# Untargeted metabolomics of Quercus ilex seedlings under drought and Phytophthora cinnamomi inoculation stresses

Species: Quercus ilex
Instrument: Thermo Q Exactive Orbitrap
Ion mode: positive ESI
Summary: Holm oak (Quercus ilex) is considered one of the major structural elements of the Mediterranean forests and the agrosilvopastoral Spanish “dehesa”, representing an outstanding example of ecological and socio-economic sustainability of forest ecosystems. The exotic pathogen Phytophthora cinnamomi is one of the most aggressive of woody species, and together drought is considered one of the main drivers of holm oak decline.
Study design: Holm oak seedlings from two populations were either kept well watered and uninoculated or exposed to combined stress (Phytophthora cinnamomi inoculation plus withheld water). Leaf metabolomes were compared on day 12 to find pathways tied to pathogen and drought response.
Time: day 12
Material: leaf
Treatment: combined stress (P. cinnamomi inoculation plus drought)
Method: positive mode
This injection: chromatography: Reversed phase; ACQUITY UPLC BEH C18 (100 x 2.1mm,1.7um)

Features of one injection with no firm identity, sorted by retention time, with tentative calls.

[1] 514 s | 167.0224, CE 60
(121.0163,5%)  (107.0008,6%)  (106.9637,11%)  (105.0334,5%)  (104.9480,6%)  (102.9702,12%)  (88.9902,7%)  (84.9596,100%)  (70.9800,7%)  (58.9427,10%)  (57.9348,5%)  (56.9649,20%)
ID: Reads as inorganic or metal-containing ion. Estimated probability 0.80. The spectrum may be mixed.

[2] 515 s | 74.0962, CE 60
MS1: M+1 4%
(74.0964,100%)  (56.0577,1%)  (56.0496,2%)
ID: The ion is C4H12N+. This scan alone may not settle the call.

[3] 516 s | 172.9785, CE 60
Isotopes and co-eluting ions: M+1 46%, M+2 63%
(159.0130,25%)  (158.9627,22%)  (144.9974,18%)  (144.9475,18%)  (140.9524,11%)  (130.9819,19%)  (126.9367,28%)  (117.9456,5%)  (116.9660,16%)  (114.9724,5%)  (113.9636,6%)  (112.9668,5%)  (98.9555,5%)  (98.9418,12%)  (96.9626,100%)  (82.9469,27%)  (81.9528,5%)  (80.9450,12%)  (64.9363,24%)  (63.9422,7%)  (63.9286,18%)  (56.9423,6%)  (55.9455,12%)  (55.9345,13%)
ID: Reads as inorganic or metal-containing ion. Estimated probability 0.80.

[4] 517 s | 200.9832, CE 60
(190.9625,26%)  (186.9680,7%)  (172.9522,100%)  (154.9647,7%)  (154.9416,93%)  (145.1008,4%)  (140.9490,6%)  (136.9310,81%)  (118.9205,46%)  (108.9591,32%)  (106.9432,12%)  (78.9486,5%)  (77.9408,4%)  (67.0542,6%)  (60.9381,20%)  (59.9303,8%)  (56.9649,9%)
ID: Reads as inorganic or metal-containing ion. Estimated probability 0.80. The spectrum may be mixed.

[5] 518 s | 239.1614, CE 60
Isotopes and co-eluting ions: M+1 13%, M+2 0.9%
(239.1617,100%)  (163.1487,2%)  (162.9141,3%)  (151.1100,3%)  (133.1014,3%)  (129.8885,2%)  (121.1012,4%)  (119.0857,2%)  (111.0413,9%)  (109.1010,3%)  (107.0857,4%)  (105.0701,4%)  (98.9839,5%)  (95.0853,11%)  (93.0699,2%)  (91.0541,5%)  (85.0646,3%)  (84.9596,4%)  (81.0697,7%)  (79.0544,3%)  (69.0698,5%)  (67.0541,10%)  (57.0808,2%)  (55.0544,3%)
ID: Fragments with one fitting formula: 85.0646 C5H9O+, 69.0698 C5H9+, 55.0544 C4H7+. Formula candidates: C12H24NaO3+ (83% of fragment height). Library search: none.

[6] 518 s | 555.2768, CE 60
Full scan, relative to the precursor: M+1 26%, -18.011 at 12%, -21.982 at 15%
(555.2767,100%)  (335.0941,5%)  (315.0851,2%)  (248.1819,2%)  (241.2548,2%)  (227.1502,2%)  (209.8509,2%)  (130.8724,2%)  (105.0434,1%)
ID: Ion formula probably C26H44NaO11+. This scan alone may not settle the call.

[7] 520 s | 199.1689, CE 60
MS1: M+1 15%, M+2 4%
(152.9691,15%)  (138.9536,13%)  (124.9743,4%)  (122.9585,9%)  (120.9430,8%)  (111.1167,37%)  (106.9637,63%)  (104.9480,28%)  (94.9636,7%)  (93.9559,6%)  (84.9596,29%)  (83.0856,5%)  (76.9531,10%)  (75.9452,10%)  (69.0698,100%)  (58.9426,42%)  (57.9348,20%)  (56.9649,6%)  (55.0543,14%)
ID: The ion is C12H23O2+. Some main peaks are unassigned, so the spectrum may be mixed.

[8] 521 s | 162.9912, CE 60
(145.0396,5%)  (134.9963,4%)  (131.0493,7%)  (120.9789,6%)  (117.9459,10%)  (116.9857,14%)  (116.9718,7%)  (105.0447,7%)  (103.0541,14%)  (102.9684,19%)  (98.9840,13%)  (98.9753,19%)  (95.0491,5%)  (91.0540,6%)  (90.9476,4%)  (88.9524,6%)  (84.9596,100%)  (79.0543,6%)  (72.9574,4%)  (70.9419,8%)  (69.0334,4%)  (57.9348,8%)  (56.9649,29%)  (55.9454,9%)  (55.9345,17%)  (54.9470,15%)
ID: Reads as inorganic or metal-containing ion. Estimated probability 0.80. The spectrum may be mixed.

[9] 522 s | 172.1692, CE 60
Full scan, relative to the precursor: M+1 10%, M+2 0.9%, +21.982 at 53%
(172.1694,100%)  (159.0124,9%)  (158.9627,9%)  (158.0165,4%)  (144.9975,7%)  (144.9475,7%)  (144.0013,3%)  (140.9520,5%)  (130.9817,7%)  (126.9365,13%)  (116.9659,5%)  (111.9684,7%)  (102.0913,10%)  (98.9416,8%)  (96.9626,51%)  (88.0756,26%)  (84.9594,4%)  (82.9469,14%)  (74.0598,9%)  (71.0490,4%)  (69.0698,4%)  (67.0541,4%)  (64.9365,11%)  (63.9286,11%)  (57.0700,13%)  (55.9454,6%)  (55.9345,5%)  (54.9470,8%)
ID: The ion is C10H22NO+.

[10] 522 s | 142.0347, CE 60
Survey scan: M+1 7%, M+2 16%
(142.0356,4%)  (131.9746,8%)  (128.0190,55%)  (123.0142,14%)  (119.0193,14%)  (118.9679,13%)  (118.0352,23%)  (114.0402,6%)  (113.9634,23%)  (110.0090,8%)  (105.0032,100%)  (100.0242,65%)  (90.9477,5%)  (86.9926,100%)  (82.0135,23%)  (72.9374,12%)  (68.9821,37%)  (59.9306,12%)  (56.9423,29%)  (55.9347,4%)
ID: Neutral losses: C2H2O to 100.0242, C2H4O2 to 82.0135. No formula scored well. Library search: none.

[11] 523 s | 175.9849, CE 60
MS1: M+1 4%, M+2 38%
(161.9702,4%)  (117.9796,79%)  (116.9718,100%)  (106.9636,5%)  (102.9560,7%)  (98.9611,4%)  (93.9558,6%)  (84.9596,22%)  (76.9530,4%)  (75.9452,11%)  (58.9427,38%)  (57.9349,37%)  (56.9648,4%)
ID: Reads as inorganic or metal-containing ion. Estimated probability 0.80.

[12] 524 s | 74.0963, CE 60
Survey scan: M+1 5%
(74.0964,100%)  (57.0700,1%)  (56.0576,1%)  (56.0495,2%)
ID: The ion is C4H12N+.

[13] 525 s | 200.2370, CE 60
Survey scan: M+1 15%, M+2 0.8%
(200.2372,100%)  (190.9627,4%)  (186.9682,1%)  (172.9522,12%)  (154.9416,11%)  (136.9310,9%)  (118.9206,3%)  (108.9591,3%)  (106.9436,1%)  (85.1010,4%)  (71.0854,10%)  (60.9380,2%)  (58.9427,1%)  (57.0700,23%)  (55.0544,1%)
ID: The ion is C13H30N+.

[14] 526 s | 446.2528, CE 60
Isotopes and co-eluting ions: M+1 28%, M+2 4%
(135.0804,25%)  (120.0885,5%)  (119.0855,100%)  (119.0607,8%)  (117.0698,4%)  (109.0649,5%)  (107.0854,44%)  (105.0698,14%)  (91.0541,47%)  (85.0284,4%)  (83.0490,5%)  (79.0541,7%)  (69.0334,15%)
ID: Likely formula C25H32O6 ([M+NH4]+, ion C25H36NO6+). Estimated probability 0.85.
Fragment ions: 69.0334: C4H5O+; 79.0541: C6H7+; 83.0490: C5H7O+; 85.0284: C4H5O2+; 91.0541: C7H7+; 105.0698: C8H9+; 107.0854: C8H11+; 109.0649: C7H9O+; 117.0698: C9H9+; 119.0855: C9H11+; 135.0804: C9H11O+
Candidates for C25H32O6 [M+NH4]+, with the chance of each: Cc1ccc(C2OC(C(O)CO)C3OC(c4ccc(C)c(C)c4)OC(C)C3O2)cc1C (13%); Cc1ccc(C2OC3COC(c4ccc(C(C)C)cc4)OC3C(C(O)CO)O2)cc1C (9%); Cc1ccc(C2OCC3OC(c4ccc(C(C)C)cc4)OC(C(O)CO)C3O2)cc1C (5%); other (73%)

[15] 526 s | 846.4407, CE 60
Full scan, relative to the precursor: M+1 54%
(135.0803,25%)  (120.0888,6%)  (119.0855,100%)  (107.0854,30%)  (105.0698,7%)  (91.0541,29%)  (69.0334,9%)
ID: Fragments with one fitting formula: 135.0803 C9H11O+, 119.0855 C9H11+, 107.0854 C8H11+, 105.0698 C8H9+, 91.0541 C7H7+, 69.0334 C4H5O+. Commonly read as 91.0541 (benzyl or tropylium), though other structures fit. No formula scored well. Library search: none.

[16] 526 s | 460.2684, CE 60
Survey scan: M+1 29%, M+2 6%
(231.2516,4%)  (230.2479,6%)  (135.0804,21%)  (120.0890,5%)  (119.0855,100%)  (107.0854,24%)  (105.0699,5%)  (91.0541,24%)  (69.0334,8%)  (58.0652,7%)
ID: Formula candidates: C26H38NO6+ (87% of fragment height). If C26H38NO6+: main product ions: 230.2479 C14H32NO+, 135.0804 C9H11O+, 119.0855 C9H11+, 107.0854 C8H11+, 105.0699 C8H9+, 91.0541 C7H7+, 69.0334 C4H5O+, 58.0652 C3H8N+. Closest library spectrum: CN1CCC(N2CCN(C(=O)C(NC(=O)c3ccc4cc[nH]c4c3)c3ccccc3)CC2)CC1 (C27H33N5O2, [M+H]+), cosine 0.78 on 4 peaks; too weak to name it.

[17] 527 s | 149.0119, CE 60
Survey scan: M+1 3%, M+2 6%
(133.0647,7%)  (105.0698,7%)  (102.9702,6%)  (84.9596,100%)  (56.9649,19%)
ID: Likely calcium adduct ion: CaC3H9O4+. Estimated probability 0.96.

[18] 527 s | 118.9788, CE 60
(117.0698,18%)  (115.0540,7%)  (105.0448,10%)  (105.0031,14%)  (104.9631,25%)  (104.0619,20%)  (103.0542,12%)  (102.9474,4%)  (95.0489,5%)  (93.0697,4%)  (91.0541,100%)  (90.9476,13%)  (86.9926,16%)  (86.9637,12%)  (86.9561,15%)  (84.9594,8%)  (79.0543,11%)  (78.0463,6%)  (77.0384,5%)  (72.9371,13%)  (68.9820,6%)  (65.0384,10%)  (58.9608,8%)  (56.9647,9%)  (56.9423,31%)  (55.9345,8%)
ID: No formula scored well. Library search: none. The spectrum may be mixed.

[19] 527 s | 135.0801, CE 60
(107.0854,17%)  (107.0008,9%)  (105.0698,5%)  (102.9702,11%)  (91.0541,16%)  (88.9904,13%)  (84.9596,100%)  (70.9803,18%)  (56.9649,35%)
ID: The ion is C9H11O+. This scan alone may not settle the call. Some main peaks are unassigned, so the spectrum may be mixed. The spectrum may be mixed.
